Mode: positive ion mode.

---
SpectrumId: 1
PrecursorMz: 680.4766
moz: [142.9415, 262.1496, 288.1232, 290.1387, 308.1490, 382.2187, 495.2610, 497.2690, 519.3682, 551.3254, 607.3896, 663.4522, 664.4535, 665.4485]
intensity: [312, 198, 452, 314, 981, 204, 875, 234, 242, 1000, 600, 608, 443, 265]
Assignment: Best ion formula, uncertain: C42H67NO4P+. A better scan would help confirm this. Observed at 10.5 min.

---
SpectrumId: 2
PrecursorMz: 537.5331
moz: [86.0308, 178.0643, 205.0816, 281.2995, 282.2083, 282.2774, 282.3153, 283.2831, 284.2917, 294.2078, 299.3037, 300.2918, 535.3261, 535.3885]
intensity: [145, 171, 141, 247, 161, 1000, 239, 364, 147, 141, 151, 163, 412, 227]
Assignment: Best ion formula, uncertain: C34H69N2O2+. A better scan would help confirm this. Some main peaks are unassigned, so the spectrum may be mixed. Observed at 11.0 min.

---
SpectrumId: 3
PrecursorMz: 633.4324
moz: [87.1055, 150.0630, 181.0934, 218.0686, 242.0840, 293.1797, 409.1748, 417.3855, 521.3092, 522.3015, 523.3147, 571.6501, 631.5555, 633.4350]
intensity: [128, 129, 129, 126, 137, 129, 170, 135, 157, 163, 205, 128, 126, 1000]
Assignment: Best ion formula, uncertain: C35H62NaO8+. A better scan would help confirm this. Some main peaks are unassigned, so the spectrum may be mixed. Observed at 11.0 min.

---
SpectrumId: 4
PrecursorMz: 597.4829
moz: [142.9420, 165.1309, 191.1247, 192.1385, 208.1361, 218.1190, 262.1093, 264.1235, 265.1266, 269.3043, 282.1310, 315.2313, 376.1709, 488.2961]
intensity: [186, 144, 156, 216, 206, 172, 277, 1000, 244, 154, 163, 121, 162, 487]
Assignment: Best ion formula, uncertain: C34H65N2O6+. Another ion of the same compound would help confirm this. Observed at 10.5 min.

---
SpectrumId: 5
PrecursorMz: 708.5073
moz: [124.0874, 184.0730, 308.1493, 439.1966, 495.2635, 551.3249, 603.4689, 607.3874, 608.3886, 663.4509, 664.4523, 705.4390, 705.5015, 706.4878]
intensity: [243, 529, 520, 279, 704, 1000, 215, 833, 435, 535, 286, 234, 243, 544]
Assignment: Losses from the precursor: C2H7N to 663.4509. Formula: undetermined. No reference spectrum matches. Observed at 10.4 min.

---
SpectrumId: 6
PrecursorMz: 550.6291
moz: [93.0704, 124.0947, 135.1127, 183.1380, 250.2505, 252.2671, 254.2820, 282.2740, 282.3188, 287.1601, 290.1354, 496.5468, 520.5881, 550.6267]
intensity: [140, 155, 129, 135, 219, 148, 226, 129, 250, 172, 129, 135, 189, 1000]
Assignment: Best ion formula, uncertain: C38H80N+. Some main peaks are unassigned, so the spectrum may be mixed. Observed at 12.3 min.

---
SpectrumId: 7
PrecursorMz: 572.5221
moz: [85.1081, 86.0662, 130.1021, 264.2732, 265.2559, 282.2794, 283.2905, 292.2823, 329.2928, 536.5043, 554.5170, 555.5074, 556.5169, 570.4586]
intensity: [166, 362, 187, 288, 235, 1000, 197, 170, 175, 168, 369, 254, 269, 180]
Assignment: A weak lead: Cer 34:0;O4, C34H69NO5, [M+H]+. Some main peaks are unassigned, so the spectrum may be mixed. Observed at 11.4 min.

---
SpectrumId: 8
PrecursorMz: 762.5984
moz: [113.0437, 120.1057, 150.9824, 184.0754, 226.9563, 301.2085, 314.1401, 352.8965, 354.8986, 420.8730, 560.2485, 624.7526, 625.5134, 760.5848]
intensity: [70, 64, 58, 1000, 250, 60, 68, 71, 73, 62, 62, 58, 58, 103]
assignment: [null, null, null, "C12H10NO+", null, null, null, null, null, null, null, null, "C34H74O7P+", null]
Assignment: C42H85NO8P+; most likely C42H84NO8P as [M+H]+. No structure assigned. Class: Glycerophospholipids. Observed at 13.2 min.

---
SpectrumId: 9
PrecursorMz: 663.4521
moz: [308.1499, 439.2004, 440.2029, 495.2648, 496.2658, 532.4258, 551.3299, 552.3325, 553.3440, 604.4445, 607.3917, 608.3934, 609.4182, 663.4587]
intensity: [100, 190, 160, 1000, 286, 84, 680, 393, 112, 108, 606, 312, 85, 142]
assignment: [null, null, null, "C30H40O4P+", null, null, "C34H48O4P+", null, "C34H50O4P+", null, "C38H56O4P+", null, null, "C42H64O4P+ (precursor)"]
Assignment: [M+H]+ of C42H63O4P, probably Tris(2,4-di-tert-butylphenyl)phosphate, CC(C)(C)c1ccc(OP(=O)(Oc2ccc(C(C)(C)C)cc2C(C)(C)C)Oc2ccc(C(C)(C)C)cc2C(C)(C)C)c(C(C)(C)C)c1. Class: Organic phosphoric acids and derivatives. Observed at 10.5 min.
Chance of each structure for C42H63O4P [M+H]+: Tris(2,4-di-tert-butylphenyl)phosphate, CC(C)(C)c1ccc(OP(=O)(Oc2ccc(C(C)(C)C)cc2C(C)(C)C)Oc2ccc(C(C)(C)C)cc2C(C)(C)C)c(C(C)(C)C)c1 (0.77); not listed (0.23)

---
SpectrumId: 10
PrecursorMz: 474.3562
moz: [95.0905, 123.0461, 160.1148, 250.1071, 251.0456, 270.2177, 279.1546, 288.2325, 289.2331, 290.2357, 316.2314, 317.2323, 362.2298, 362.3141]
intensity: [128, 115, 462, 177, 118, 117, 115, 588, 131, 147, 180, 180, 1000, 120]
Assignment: Best ion formula, uncertain: C29H48NO4+. Observed at 10.5 min.

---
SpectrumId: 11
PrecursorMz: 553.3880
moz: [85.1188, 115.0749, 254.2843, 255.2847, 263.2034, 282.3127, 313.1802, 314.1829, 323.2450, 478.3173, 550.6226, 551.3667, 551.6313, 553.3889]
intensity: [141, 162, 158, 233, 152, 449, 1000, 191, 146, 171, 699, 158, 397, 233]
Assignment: Best ion formula, uncertain: C33H54NaO5+. A better scan would help confirm this. Some main peaks are unassigned, so the spectrum may be mixed. Observed at 11.1 min.

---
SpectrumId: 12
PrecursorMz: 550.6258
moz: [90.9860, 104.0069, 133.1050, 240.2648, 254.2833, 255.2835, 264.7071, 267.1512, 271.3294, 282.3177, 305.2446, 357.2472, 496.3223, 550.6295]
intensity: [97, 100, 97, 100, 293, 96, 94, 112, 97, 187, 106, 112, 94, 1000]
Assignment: Best ion formula, uncertain: C38H80N+. A better scan would help confirm this. Observed at 11.5 min.

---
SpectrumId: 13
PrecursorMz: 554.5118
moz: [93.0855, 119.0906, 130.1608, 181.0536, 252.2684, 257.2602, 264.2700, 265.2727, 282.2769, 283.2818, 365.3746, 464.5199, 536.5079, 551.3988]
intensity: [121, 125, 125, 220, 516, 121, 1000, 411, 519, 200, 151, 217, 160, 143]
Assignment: Likely the lipid Cer 34:1;O3 (C34H67NO4, [M+H]+). Observed at 12.1 min.

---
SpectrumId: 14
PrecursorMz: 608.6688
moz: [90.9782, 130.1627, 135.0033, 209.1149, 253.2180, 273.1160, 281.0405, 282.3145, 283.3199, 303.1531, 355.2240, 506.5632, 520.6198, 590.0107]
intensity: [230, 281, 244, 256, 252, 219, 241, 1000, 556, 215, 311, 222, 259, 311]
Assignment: Best ion formula, uncertain: C41H86NO+. Some main peaks are unassigned, so the spectrum may be mixed. Observed at 12.0 min.

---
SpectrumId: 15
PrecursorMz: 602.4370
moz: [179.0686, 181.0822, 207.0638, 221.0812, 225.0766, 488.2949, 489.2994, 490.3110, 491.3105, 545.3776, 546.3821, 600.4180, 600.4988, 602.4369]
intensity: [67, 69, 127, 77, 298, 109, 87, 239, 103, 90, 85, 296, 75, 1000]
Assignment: Best ion formula, uncertain: C34H61NNaO6+. A better scan would help confirm this. Observed at 10.4 min.

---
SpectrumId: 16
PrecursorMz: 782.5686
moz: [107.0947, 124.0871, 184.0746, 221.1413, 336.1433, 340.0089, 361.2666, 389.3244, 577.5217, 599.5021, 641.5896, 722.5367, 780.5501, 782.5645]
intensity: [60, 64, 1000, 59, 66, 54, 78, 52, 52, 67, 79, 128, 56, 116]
assignment: [null, null, "C12H10NO+", null, null, null, null, "C22H45O5+", null, "C39H67O4+", "C43H77O3+", null, null, "C44H81NO8P+ (precursor)"]
Assignment: Likely the lipid PC 36:4 (C44H80NO8P, [M+H]+). Observed at 13.2 min.

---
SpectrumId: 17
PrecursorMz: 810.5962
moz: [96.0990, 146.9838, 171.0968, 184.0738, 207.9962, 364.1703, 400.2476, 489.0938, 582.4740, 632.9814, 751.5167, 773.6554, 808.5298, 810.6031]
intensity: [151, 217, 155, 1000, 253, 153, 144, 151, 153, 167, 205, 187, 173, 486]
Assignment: Best ion formula, uncertain: C46H85NO8P+. Another ion of the same compound would help confirm this. Observed at 11.0 min.

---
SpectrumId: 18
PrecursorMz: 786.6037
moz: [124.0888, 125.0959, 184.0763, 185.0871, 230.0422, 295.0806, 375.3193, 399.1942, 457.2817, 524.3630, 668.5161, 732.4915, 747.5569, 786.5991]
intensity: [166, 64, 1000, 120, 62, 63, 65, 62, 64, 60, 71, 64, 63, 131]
assignment: [null, "C8H13O+", "C12H10NO+", null, "C5H13NO7P+", null, null, null, null, null, "C42H71NO3P+", null, null, "C44H85NO8P+ (precursor)"]
Assignment: Best ion formula, uncertain: C44H85NO8P+. A better scan would help confirm this. Observed at 11.9 min.

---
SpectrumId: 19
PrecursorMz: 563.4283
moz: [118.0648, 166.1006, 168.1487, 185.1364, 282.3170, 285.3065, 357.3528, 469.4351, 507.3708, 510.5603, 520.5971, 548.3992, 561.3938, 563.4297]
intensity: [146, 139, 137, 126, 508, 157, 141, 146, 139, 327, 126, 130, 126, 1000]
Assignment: Small ions: 118.0648 C8H8N+. Formula: undetermined. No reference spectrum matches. Observed at 11.7 min.

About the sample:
Species: Mus musculus
Acquired on: maXis
Study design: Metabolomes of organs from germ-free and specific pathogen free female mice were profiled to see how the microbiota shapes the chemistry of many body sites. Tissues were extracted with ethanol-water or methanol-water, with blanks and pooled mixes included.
Sample: method: extraction ethanol-water (9:1); C18 positive ESI; health: healthy; extract: ethanol-water (9:1); genotype: germ free; sex: female
Dataset: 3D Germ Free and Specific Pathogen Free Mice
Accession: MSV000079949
